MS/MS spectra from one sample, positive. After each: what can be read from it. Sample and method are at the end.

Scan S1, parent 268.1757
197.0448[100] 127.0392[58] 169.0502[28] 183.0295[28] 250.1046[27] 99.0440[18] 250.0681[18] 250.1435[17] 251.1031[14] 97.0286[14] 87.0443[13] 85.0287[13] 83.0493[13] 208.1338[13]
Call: Best ion formula, uncertain: C11H26NO6+. The call may need more than this one scan. Observed at 67 s.

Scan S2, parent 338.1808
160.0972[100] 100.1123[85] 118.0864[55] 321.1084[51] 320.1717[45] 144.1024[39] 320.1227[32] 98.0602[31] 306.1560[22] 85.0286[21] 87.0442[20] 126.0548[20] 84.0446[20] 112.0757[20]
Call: Ion formula C14H28NO8+; adduct and structure open. Likely class: Organooxygen compounds. This scan alone may not settle the call. Observed at 68 s.
Peak assignments: 84.0446 C4H6NO+; 85.0286 C4H5O2+; 87.0442 C4H7O2+; 98.0602 C5H8NO+; 100.1123 C6H14N+; 112.0757 C6H10NO+; 118.0864 C5H12NO2+; 126.0548 C6H8NO2+; 144.1024 C7H14NO2+ loss of C7H14O6; 160.0972 C7H14NO3+ loss of C7H14O5; 306.1560 C13H24NO7+ loss of CH4O; 320.1717 C14H26NO7+ loss of H2O

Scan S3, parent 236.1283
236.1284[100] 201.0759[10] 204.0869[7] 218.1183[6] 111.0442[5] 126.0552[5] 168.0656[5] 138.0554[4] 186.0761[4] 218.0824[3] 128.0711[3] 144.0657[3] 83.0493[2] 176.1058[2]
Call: Ion formula C13H18NO3+; adduct and structure open. Observed at 69 s.
Peak assignments: 83.0493 C5H7O+ loss of C8H11NO2; 111.0442 C6H7O2+ loss of C7H11NO; 126.0552 C6H8NO2+ loss of C7H10O; 128.0711 C6H10NO2+ loss of C7H8O; 138.0554 C7H8NO2+ loss of C6H10O; 144.0657 C6H10NO3+ loss of C7H8; 168.0656 C8H10NO3+ loss of C5H8; 218.1183 C13H16NO2+ loss of H2O; 236.1284 C13H18NO3+ precursor

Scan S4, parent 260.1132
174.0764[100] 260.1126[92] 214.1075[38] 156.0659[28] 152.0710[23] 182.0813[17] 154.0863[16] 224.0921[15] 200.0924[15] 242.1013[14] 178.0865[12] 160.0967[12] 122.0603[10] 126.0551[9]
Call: Ion C11H18NO6+, likely [M+H]+ of C11H17NO6; structure open. Likely class: Carboxylic acids and derivatives. This scan alone may not settle the call. Observed at 71 s.
Peak assignments: 122.0603 C7H8NO+ loss of C4H10O5; 126.0551 C6H8NO2+ loss of C5H10O4; 152.0710 C8H10NO2+ loss of C3H8O4; 154.0863 C8H12NO2+ loss of C3H6O4; 156.0659 C7H10NO3+ loss of C4H8O3; 160.0967 C7H14NO3+ loss of C4H4O3; 174.0764 C7H12NO4+ loss of C4H6O2; 178.0865 C10H12NO2+ loss of CH6O4; 182.0813 C9H12NO3+ loss of C2H6O3; 200.0924 C9H14NO4+ loss of C2H4O2; 214.1075 C10H16NO4+ loss of CH2O2; 224.0921 C11H14NO4+ loss of 2 H2O; 260.1126 C11H18NO6+ precursor

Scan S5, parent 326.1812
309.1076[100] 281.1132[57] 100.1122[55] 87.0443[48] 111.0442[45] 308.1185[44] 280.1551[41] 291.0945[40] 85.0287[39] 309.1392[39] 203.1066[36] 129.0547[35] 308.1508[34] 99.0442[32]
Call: Low-mass fragments fit 111.0442 C6H7O2+, 100.1122 C6H14N+, 99.0442 C5H7O2+, 87.0443 C4H7O2+, 85.0287 C4H5O2+. No confident formula. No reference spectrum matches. Observed at 75 s.

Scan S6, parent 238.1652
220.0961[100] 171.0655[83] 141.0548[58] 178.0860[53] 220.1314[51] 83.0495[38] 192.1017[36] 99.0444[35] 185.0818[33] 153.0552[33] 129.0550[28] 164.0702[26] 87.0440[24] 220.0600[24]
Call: No confident formula. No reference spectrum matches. Observed at 76 s.

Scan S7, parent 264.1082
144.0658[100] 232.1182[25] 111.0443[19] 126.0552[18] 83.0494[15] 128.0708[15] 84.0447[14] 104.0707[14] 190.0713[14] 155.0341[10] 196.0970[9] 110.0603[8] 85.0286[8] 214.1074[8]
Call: Ion C10H18NO7+, likely [M+H]+ of C10H17NO7; structure open. Observed at 79 s.
Peak assignments: 83.0494 C5H7O+ loss of C5H11NO6; 84.0447 C4H6NO+ loss of C6H12O6; 85.0286 C4H5O2+ loss of C6H13NO5; 104.0707 C4H10NO2+ loss of C6H8O5; 110.0603 C6H8NO+ loss of C4H10O6; 111.0443 C6H7O2+ loss of C4H11NO5; 126.0552 C6H8NO2+ loss of C4H10O5; 128.0708 C6H10NO2+ loss of C4H8O5; 144.0658 C6H10NO3+ loss of C4H8O4; 155.0341 C7H7O4+ loss of C3H11NO3; 190.0713 C7H12NO5+ loss of C3H6O2

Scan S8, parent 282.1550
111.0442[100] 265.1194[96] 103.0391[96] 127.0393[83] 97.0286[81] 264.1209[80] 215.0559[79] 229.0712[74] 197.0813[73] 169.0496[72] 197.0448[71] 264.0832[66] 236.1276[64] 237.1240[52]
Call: Best ion formula, uncertain: C11H24NO7+. This scan alone may not settle the call. Observed at 82 s.
Peak assignments: 97.0286 C5H5O2+ loss of C6H19NO5; 103.0391 C4H7O3+ loss of C7H17NO4; 111.0442 C6H7O2+ loss of C5H17NO5; 127.0393 C6H7O3+ loss of C5H17NO4; 169.0496 C8H9O4+ loss of C3H15NO3; 197.0813 C10H13O4+ loss of CH11NO3

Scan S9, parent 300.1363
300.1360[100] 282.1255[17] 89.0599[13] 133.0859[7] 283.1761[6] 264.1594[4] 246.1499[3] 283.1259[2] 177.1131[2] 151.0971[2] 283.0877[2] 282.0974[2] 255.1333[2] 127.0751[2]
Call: Precursor loses H2O to 282.1255. Low-mass fragments fit 127.0751 C7H11O2+, 89.0599 C4H9O2+. Often a marker: 89.0599 (polyethylene glycol unit); isomers are possible. Candidate ion formulas, none certain: C14H23NO4P+ (52% of fragment height); C15H23ClNO3+ (62% of fragment height). Top candidate: [M+H]+ of C14H22NO4P. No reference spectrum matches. Observed at 83 s.

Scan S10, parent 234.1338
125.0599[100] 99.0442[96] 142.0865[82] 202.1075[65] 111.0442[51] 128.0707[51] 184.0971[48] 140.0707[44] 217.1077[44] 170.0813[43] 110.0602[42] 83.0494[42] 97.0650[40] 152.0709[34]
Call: [M+H]+ of C10H19NO5; a weak lead is N-(4-hydroxy-2,5-dimethoxy-6-methyloxan-3-yl)acetamide, COC1OC(C)C(OC)C(O)C1NC(C)=O or something close to it. Likely class: Organooxygen compounds. Observed at 84 s.
Peak assignments: 83.0494 C5H7O+ loss of C5H13NO4; 97.0650 C6H9O+ loss of C4H11NO4; 99.0442 C5H7O2+ loss of C5H13NO3; 110.0602 C6H8NO+ loss of C4H12O4; 111.0442 C6H7O2+ loss of C4H13NO3; 125.0599 C7H9O2+ loss of C3H11NO3; 128.0707 C6H10NO2+ loss of C4H10O3; 140.0707 C7H10NO2+ loss of C3H10O3; 142.0865 C7H12NO2+ loss of C3H8O3; 152.0709 C8H10NO2+ loss of C2H10O3; 170.0813 C8H12NO3+ loss of C2H8O2; 184.0971 C9H14NO3+ loss of CH6O2; 202.1075 C9H16NO4+ loss of CH4O; 217.1077 C10H17O5+ loss of NH3

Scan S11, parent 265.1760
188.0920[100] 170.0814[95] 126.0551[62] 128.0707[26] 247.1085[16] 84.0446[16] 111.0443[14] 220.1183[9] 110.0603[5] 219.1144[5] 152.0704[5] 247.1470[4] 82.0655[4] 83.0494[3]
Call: Ion C11H25N2O5+, likely [M+NH4]+ of C11H21NO5; structure open. Observed at 87 s.
Peak assignments: 84.0446 C4H6NO+ loss of C7H19NO4; 110.0603 C6H8NO+ loss of C5H17NO4; 111.0443 C6H7O2+ loss of C5H18N2O3; 126.0551 C6H8NO2+ loss of C5H17NO3; 128.0707 C6H10NO2+ loss of C5H15NO3; 152.0704 C8H10NO2+ loss of C3H15NO3; 170.0814 C8H12NO3+ loss of C3H13NO2; 188.0920 C8H14NO4+ loss of C3H11NO; 220.1183 C9H18NO5+ loss of C2H7N

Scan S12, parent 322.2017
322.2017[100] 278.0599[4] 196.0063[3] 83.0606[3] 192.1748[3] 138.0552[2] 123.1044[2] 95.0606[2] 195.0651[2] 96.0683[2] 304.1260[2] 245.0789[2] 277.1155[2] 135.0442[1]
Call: Best ion formula, uncertain: C18H28NO4+. This scan alone may not settle the call. Observed at 91 s.

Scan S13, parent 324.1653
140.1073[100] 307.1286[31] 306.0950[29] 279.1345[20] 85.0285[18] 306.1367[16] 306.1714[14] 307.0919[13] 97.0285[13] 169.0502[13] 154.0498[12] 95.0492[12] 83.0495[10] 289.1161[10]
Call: Low-mass fragments fit 140.1073 C8H14NO+, 97.0285 C5H5O2+, 95.0492 C6H7O+, 85.0285 C4H5O2+, 83.0495 C5H7O+. No confident formula. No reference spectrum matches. Observed at 96 s.

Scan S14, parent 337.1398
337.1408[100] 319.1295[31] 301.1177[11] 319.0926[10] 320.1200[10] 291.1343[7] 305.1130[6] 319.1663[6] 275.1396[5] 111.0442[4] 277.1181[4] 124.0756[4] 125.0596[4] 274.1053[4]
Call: Ion C16H21N2O6+, likely [M+H]+ of C16H20N2O6; structure open. Observed at 99 s.
Peak assignments: 111.0442 C6H7O2+; 124.0756 C7H10NO+; 125.0596 C7H9O2+; 275.1396 C15H19N2O3+ loss of CH2O3; 277.1181 C14H17N2O4+ loss of C2H4O2; 291.1343 C15H19N2O4+ loss of CH2O2; 301.1177 C16H17N2O4+ loss of 2 H2O; 305.1130 C15H17N2O5+ loss of CH4O; 319.1295 C16H19N2O5+ loss of H2O; 337.1408 C16H21N2O6+ precursor

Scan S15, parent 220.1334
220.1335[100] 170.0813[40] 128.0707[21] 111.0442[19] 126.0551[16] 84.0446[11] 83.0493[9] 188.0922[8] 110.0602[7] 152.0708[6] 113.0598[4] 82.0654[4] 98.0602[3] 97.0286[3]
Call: Ion C13H18NO2+, likely [M+H]+ of C13H17NO2; structure open. Observed at 100 s.
Peak assignments: 82.0654 C5H8N+ loss of C8H10O2; 83.0493 C5H7O+ loss of C8H11NO; 84.0446 C4H6NO+ loss of C9H12O; 97.0286 C5H5O2+ loss of C8H13N; 98.0602 C5H8NO+ loss of C8H10O; 110.0602 C6H8NO+ loss of C7H10O; 111.0442 C6H7O2+ loss of C7H11N; 113.0598 C6H9O2+ loss of C7H9N; 126.0551 C6H8NO2+ loss of C7H10; 128.0707 C6H10NO2+ loss of C7H8; 152.0708 C8H10NO2+ loss of C5H8; 220.1335 C13H18NO2+ precursor

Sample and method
Source given for the study: Ocean Environmental Samples
Instrument: Q Exactive
Method: Q Exactive
Setting: ocean, CCE P2107 cruise
Data set: 220420 CCEP2107JA EnvMetabOrbi
